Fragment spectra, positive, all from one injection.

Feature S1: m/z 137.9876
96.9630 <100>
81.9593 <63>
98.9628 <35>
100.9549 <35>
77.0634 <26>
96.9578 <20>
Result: Likely inorganic or metal-containing ion. This scan alone may not settle the call. (p = 0.78). Observed at 5.6 min. Collision energy 15.

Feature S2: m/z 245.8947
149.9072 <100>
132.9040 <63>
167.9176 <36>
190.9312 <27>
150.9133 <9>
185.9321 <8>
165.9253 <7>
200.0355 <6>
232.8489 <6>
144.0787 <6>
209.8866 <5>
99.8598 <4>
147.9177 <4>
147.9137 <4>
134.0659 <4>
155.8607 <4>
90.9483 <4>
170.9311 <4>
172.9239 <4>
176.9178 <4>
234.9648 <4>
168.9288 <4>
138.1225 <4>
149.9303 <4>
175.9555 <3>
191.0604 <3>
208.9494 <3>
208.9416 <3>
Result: Likely inorganic or metal-containing ion. (p = 0.80). Observed at 5.7 min. Collision energy 15.

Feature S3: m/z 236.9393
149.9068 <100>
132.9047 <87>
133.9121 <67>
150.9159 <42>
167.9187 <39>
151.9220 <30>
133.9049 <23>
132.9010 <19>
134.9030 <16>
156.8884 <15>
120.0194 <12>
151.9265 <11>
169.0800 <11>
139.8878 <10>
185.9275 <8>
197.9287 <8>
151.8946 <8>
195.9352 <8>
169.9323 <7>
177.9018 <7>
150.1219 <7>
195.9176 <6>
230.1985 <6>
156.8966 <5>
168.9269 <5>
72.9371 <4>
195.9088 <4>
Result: Likely inorganic or metal-containing ion. (p = 0.80). Observed at 5.7 min. Collision energy 15.

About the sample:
Acquired on: Waters SYNAPT G2-S
